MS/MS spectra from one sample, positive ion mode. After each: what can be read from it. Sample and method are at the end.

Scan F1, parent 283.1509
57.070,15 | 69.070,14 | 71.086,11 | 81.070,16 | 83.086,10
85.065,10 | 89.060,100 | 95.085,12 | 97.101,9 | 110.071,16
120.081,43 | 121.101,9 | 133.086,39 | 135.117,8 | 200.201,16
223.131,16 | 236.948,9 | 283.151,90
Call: Tentative formulas, best first: C11H19N6O3+ (88% of fragment height). Mass differences fit C2H4O2 to 223.131. Low-mass fragments fit 121.101 C9H13+, 120.081 C8H10N+, 110.071 C5H8N3+, 97.101 C7H13+, 95.085 C7H11+, 89.060 C4H9O2+, 85.065 C5H9O+, 83.086 C6H11+, 81.070 C6H9+, 71.086 C5H11+, 69.070 C5H9+, 57.070 C4H9+. Possible markers: 120.081 (phenylalanine immonium), 110.071 (histidine immonium), 89.060 (polyethylene glycol unit). RT 238 s.

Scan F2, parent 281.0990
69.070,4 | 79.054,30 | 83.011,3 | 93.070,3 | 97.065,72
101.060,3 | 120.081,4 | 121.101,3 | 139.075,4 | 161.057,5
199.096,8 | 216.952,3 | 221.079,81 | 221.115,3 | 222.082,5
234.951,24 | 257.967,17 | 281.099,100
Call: C12H18NaO6+; most likely C12H18O6 as [M+Na]+. No structure assigned. Estimated probability 0.79. RT 232 s.
Assigned peaks: 69.070 C5H9+; 79.054 C6H7+; 97.065 C6H9O+ (loss of C6H9NaO5); 139.075 C8H11O2+ (loss of C4H7NaO4); 161.057 C8H10NaO2+ (loss of C4H8O4); 199.096 C10H15O4+ (loss of C2H3NaO2); 221.079 C10H14NaO4+ (loss of C2H4O2); 281.099 precursor
Possible structures for C12H18O6 [M+Na]+ (probability): (2,3-diacetyloxycyclohexyl) acetate, CC(=O)OC1CCCC(OC(C)=O)C1OC(C)=O: 0.06; [(2R,3S)-2,3-diacetyloxyhex-5-enyl] acetate, C=CCC(OC(C)=O)C(COC(C)=O)OC(C)=O: 0.04; not listed: 0.90

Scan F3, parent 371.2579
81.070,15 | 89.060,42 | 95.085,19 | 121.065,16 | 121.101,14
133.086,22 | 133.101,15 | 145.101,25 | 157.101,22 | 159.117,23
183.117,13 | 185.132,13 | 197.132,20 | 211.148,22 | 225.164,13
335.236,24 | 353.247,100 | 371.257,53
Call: C24H35O3+; most likely C24H38O5 as [M+H-2H2O]+. No structure assigned. Class: Steroids and steroid derivatives. Estimated probability 0.77. RT 235 s.
Assigned peaks: 81.070 C6H9+; 95.085 C7H11+; 121.065 C8H9O+; 121.101 C9H13+; 145.101 C11H13+; 157.101 C12H13+; 159.117 C12H15+; 183.117 C14H15+ (loss of C10H20O3); 185.132 C14H17+ (loss of C10H18O3); 197.132 C15H17+ (loss of C9H18O3); 211.148 C16H19+ (loss of C8H16O3); 225.164 C17H21+ (loss of C7H14O3); 335.236 C24H31O+ (loss of 2 H2O); 353.247 C24H33O2+ (loss of H2O); 371.257 precursor
Possible structures for C24H38O5 [M+H-2H2O]+ (probability): CC(CCC(=O)O)C1CCC2C3C(=CC(O)C12C)C1(C)CCC(O)CC1CC3O: 0.12; CC(CCC(=O)O)C1CCC2C3C(=O)C(O)C4CC(O)CCC4(C)C3CCC12C: 0.10; CC(CCC(=O)O)C1CCC2C3C(O)C=C4CC(O)CCC4(C)C3C(O)CC12C: 0.03; not listed: 0.75

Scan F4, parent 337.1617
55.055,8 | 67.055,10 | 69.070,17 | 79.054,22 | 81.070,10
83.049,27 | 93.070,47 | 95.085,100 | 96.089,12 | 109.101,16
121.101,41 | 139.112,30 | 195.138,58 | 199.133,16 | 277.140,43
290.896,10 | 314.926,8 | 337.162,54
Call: C16H26NaO6+; most likely C16H26O6 as [M+Na]+. No structure assigned. Estimated probability 0.85. RT 234 s.
Assigned peaks: 55.055 C4H7+; 67.055 C5H7+; 69.070 C5H9+; 79.054 C6H7+; 81.070 C6H9+; 83.049 C5H7O+; 93.070 C7H9+; 95.085 C7H11+; 109.101 C8H13+; 121.101 C9H13+; 139.112 C9H15O+ (loss of C7H11NaO5); 195.138 C12H19O2+ (loss of C4H7NaO4); 199.133 C11H19O3+ (loss of C5H7NaO3); 277.140 C14H22NaO4+ (loss of C2H4O2); 337.162 precursor

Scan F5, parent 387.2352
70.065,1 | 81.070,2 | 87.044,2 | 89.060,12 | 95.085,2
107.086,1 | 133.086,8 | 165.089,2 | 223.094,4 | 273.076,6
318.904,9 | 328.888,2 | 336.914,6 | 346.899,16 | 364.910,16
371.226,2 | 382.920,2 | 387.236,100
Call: Best ion formula, uncertain: C18H36NaO7+. This ion alone may not settle the call. RT 229 s.

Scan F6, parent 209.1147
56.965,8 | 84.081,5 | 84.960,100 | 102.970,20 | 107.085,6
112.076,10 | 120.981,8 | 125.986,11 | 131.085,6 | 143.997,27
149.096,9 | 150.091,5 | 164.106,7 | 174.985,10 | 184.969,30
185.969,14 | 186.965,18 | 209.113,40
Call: Best ion formula, uncertain: C10H18NaO3+. Much of the strong signal is not assigned to this ion. RT 239 s.

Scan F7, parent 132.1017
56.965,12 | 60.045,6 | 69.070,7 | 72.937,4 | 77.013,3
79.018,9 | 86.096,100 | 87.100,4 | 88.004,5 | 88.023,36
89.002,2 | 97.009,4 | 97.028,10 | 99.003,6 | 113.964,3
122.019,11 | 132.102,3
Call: [M+H]+ of C6H13NO2; a weak lead is Leucine, CC(C)CC(N)C(=O)O or something close to it. Class: Carboxylic acids and derivatives. Estimated probability 0.50. RT 238 s.
Assigned peaks: 60.045 C2H6NO+ (loss of C4H8O); 69.070 C5H9+ (loss of CH5NO2); 86.096 C5H12N+ (loss of CH2O2); 132.102 precursor
Possible structures for C6H13NO2 [M+H]+ (probability): Leucine, CC(C)CC(N)C(=O)O: 0.50; Isoleucine, CCC(C)C(N)C(=O)O: 0.08; Norleucine, CCCCC(N)C(=O)O: 0.03; not listed: 0.39

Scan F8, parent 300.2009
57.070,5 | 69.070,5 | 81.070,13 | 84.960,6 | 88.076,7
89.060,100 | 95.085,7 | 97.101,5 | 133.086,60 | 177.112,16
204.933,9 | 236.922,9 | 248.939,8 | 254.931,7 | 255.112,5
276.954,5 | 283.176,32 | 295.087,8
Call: [M+NH4]+ of C12H26O7; best candidate, uncertain: Hexaethylene glycol, OCCOCCOCCOCCOCCOCCO. Estimated probability 0.58. RT 224 s.
Assigned peaks: 57.070 C4H9+; 69.070 C5H9+; 81.070 C6H9+; 89.060 C4H9O2+; 95.085 C7H11+; 97.101 C7H13+; 283.176 C12H27O7+ (loss of NH3)
Possible structures for C12H26O7 [M+NH4]+ (probability): Hexaethylene glycol, OCCOCCOCCOCCOCCOCCO: 0.58; not listed: 0.42

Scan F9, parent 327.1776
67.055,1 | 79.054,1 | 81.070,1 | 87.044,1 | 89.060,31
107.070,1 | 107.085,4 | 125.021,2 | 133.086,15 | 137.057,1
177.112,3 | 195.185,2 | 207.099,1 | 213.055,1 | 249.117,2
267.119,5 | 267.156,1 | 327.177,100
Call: C15H28NaO6+; most likely C15H28O6 as [M+Na]+. No structure assigned. A better scan would help confirm this. Estimated probability 0.75. RT 229 s.
Assigned peaks: 79.054 C6H7+; 81.070 C6H9+; 89.060 C4H9O2+; 107.085 C8H11+; 125.021 C4H6NaO3+; 177.112 C8H17O4+ (loss of C7H11NaO2); 267.119 C12H20NaO5+ (loss of C3H8O); 327.177 precursor

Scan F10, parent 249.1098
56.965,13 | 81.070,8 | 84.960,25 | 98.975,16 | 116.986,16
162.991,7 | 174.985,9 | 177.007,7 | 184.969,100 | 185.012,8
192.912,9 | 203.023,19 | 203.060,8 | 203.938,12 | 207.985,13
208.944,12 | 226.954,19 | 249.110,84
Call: Best ion formula, uncertain: C12H18NaO4+. This spectrum alone may not be enough to confirm it. Much of the strong signal is not assigned to this ion. RT 230 s.

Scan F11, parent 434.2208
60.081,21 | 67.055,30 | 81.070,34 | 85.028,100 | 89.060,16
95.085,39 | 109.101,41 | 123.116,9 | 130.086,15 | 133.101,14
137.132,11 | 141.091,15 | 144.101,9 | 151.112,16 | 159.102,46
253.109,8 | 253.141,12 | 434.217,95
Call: Low-mass fragments fit 159.102 C8H15O3+, 151.112 C10H15O+, 141.091 C8H13O2+, 137.132 C10H17+, 130.086 C6H12NO2+, 109.101 C8H13+, 95.085 C7H11+, 89.060 C4H9O2+, 85.028 C4H5O2+, 81.070 C6H9+, 67.055 C5H7+, 60.081 C3H10N+. Possible markers: 89.060 (polyethylene glycol unit), 85.028 (the acylcarnitine marker). RT 235 s.

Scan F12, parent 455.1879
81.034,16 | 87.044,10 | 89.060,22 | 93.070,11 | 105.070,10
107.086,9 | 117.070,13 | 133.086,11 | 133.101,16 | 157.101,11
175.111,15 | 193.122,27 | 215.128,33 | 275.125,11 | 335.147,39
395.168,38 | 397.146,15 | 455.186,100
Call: Best ion formula, uncertain: C20H32NaO10+. Estimated probability 0.59. RT 227 s.
Assigned peaks: 81.034 C5H5O+; 87.044 C4H7O2+; 89.060 C4H9O2+; 93.070 C7H9+; 105.070 C8H9+; 107.086 C8H11+; 117.070 C9H9+; 157.101 C12H13+; 175.111 C12H15O+; 193.122 C12H17O2+; 215.128 C11H19O4+; 275.125 C14H20NaO4+ (loss of C6H12O6); 335.147 C16H24NaO6+ (loss of C4H8O4); 395.168 C18H28NaO8+ (loss of C2H4O2); 397.146 C17H26NaO9+ (loss of C3H6O); 455.186 precursor
Possible structures for C20H32O10 [M+Na]+ (probability): COCOC1C(COC(C)=O)C(OC(C)=O)C2OC(C)(C)OC2C12COC(C)(C)O2: 0.14; not listed: 0.86

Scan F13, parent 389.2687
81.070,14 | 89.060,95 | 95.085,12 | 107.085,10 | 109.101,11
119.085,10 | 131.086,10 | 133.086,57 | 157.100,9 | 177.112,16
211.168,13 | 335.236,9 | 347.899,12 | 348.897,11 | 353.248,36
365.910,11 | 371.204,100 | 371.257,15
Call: Composition C24H37O4+; not identified further. Class: Steroids and steroid derivatives. Estimated probability 0.99. RT 237 s.
Assigned peaks: 81.070 C6H9+; 95.085 C7H11+; 107.085 C8H11+; 109.101 C8H13+; 119.085 C9H11+; 131.086 C10H11+; 157.100 C12H13+; 211.168 C13H23O2+ (loss of C11H14O2); 335.236 C24H31O+ (loss of 3 H2O); 353.248 C24H33O2+ (loss of 2 H2O); 371.257 C24H35O3+ (loss of H2O)

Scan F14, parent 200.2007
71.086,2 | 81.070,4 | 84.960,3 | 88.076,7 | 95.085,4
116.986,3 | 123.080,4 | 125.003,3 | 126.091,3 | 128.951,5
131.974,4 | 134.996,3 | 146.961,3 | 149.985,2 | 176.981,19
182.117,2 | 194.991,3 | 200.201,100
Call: Composition C12H26NO+; not identified further. RT 223 s.

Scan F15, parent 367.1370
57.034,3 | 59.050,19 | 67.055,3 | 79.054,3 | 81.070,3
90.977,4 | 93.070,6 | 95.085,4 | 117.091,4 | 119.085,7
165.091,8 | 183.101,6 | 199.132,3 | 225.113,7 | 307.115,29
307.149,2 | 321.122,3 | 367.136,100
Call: Best ion formula, uncertain: C16H24NaO8+. A better scan would help confirm this. Estimated probability 0.51. RT 230 s.
Assigned peaks: 57.034 C3H5O+; 59.050 C3H7O+; 67.055 C5H7+; 79.054 C6H7+; 81.070 C6H9+; 93.070 C7H9+; 95.085 C7H11+; 117.091 C6H13O2+; 119.085 C9H11+; 165.091 C10H13O2+; 183.101 C10H15O3+ (loss of C6H9NaO5); 199.132 C11H19O3+ (loss of C5H5NaO5); 225.113 C12H17O4+ (loss of C4H7NaO4); 307.115 C14H20NaO6+ (loss of C2H4O2); 367.136 precursor

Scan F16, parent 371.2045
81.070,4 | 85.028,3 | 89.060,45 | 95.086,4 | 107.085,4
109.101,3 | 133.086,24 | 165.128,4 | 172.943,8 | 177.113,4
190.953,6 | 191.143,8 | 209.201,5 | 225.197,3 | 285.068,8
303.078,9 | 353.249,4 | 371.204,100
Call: Mass differences fit C6H12O6 to 191.143. Low-mass fragments fit 165.128 C11H17O+, 109.101 C8H13+, 107.085 C8H11+, 95.086 C7H11+, 89.060 C4H9O2+, 85.028 C4H5O2+, 81.070 C6H9+. Possible markers: 89.060 (polyethylene glycol unit). RT 233 s.

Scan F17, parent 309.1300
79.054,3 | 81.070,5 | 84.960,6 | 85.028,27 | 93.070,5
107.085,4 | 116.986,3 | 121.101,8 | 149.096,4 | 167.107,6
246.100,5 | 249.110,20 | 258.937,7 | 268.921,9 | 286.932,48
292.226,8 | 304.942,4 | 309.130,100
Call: C14H22NaO6+; most likely C14H22O6 as [M+Na]+. No structure assigned. RT 235 s.

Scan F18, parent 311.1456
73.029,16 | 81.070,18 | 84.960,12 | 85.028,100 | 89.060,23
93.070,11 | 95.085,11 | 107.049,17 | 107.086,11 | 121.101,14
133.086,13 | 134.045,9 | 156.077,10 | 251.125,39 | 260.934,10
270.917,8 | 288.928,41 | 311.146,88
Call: C14H24NaO6+; most likely C14H24O6 as [M+Na]+. No structure assigned. Estimated probability 0.77. RT 228 s.
Assigned peaks: 73.029 C3H5O2+; 81.070 C6H9+; 85.028 C4H5O2+; 89.060 C4H9O2+; 93.070 C7H9+; 95.085 C7H11+; 107.049 C7H7O+; 107.086 C8H11+; 121.101 C9H13+ (loss of C5H11NaO6); 251.125 C12H20NaO4+ (loss of C2H4O2); 311.146 precursor

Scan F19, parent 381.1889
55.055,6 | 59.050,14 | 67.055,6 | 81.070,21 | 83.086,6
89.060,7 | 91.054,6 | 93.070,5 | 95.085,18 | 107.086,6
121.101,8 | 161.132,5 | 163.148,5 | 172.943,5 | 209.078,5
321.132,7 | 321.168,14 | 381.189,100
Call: Best ion formula, uncertain: C20H29O7+. A better scan would help confirm this. Estimated probability 0.59. RT 232 s.
Assigned peaks: 55.055 C4H7+; 59.050 C3H7O+; 67.055 C5H7+; 81.070 C6H9+; 83.086 C6H11+; 89.060 C4H9O2+; 91.054 C7H7+; 93.070 C7H9+; 95.085 C7H11+; 107.086 C8H11+; 121.101 C9H13+; 161.132 C12H17+; 163.148 C12H19+; 321.132 C17H21O6+ (loss of C3H8O); 321.168 C18H25O5+ (loss of C2H4O2); 381.189 precursor
Possible structures for C20H28O7 [M+H]+ (probability): CC1CC23CC1CCC2C1(C(=O)O)CCC(O)C(C)(C(=O)O)C1C3C(=O)O: 0.19; not listed: 0.81

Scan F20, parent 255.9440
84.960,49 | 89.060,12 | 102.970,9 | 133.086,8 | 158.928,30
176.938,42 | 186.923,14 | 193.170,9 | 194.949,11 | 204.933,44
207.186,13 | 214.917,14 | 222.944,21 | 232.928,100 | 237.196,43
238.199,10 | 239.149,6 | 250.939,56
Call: Reads as inorganic or metal-containing ion. Estimated probability 0.80. RT 221 s.

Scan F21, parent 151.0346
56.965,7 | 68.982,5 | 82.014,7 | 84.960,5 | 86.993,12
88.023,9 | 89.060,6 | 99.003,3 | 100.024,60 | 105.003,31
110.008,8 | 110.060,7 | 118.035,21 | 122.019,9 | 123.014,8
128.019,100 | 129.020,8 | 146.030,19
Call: Likely magnesium adduct ion: MgC5H7N2O2+. A better scan would help confirm this. Estimated probability 0.77. RT 223 s.

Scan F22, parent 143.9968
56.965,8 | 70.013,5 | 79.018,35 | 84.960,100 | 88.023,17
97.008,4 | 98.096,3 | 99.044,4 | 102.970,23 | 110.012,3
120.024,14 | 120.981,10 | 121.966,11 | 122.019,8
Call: Reads as inorganic or metal-containing ion. A better scan would help confirm this. Estimated probability 0.78. RT 222 s.

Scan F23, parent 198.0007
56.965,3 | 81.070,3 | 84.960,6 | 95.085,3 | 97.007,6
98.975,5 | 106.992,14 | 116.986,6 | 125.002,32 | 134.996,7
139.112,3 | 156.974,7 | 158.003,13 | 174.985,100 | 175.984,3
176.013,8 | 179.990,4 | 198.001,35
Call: Likely calcium adduct ion: CaC5H8N3OS+. Estimated probability 0.56. RT 237 s.

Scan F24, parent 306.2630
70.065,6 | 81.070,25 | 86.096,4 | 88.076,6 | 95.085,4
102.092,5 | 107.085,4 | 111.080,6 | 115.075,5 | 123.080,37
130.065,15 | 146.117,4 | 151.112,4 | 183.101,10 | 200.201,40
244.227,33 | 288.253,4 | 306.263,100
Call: Best ion formula, uncertain: C16H36NO4+. Estimated probability 0.57. RT 226 s.
Assigned peaks: 70.065 C4H8N+; 81.070 C6H9+; 86.096 C5H12N+; 88.076 C4H10NO+; 95.085 C7H11+; 102.092 C5H12NO+; 107.085 C8H11+ (loss of C8H25NO4); 111.080 C7H11O+ (loss of C9H25NO3); 115.075 C6H11O2+ (loss of C10H25NO2); 123.080 C8H11O+ (loss of C8H25NO3); 146.117 C7H16NO2+ (loss of C9H20O2); 151.112 C10H15O+ (loss of C6H21NO3); 200.201 C12H26NO+ (loss of C4H10O3); 244.227 C14H30NO2+ (loss of C2H6O2); 288.253 C16H34NO3+ (loss of H2O); 306.263 precursor

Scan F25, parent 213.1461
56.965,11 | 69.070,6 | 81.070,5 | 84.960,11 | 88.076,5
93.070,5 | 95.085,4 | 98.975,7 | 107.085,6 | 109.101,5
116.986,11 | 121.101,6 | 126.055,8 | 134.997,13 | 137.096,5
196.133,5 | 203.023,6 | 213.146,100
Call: Low-mass fragments fit 137.096 C9H13O+. RT 233 s.

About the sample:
Organism or sample type: Homo sapiens
Instrument: Q Exactive
Study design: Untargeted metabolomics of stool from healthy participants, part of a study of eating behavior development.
Method: C18 RP-UHPLC, Q Exactive, positive mode
Clinical group: healthy
Extract: ethanol-water (9:1)
Material: stool
Data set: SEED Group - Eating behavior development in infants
Tags: Metabolomics
